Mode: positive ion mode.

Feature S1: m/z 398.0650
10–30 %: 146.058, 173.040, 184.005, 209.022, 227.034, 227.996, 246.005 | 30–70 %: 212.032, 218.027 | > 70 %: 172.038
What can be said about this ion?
Ranked ion formulas (unconfirmed): C15H16N3O8S+ 0.41. tR 2.9 min.

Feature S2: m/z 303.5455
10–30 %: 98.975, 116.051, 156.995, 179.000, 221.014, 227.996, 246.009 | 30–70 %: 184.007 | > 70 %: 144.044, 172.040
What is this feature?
Not annotated. tR 2.3 min.

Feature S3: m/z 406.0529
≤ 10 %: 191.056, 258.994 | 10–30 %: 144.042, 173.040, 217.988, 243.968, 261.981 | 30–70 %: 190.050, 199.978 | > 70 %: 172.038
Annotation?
Ranked ion formulas (unconfirmed): C17H16N3O5S2+ 0.49; C13H16N3O10S+ 0.36. tR 3.0 min.

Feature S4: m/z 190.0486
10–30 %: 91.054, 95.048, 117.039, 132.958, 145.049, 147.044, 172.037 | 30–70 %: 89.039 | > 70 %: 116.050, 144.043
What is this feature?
C10H8NO3+; most likely C10H7NO3 as [M+H]+. No structure assigned. tR 1.6 min.
Peaks: m/z 89.039 C7H5+; m/z 91.054 C7H7+ (loss of C3HNO3); m/z 116.050 C8H6N+ (loss of C2H2O3); m/z 144.043 C9H6NO+ (loss of CH2O2); m/z 147.044 C9H7O2+ (loss of HNCO)

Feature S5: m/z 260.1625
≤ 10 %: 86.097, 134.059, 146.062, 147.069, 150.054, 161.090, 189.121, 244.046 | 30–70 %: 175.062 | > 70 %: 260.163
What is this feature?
Likely 2-heptyl-3-hydroxy-4(1H)-Quinolone, CCCCCCCc1nc2ccccc2c(O)c1O or a close isomer (C16H21NO2, [M+H]+). tR 13.0 min.
Candidates for C16H21NO2 [M+H]+, with the chance of each: 2-heptyl-3-hydroxy-4(1H)-Quinolone, CCCCCCCc1nc2ccccc2c(O)c1O, p=0.44; other, p=0.56
Peaks: m/z 86.097 C5H12N+; m/z 134.059 C8H8NO+; m/z 150.054 C8H8NO2+; m/z 260.163 C16H22NO2+ precursor

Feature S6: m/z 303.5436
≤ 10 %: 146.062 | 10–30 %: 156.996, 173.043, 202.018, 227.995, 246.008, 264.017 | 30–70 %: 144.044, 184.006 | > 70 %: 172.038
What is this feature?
Unknown. tR 2.9 min.

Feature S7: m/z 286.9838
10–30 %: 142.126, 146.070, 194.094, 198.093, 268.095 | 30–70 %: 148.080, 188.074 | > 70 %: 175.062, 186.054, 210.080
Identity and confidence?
No confident match or formula. tR 10.3 min.

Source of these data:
Instrument: impact
Study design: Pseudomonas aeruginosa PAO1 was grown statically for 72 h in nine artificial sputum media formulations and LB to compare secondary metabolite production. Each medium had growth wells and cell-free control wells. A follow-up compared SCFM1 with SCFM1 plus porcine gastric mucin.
Time: 72 h
Medium: SCFM2 artificial sputum medium
Setting: static 24-well plate, 37 C
Run type: medium control
Study: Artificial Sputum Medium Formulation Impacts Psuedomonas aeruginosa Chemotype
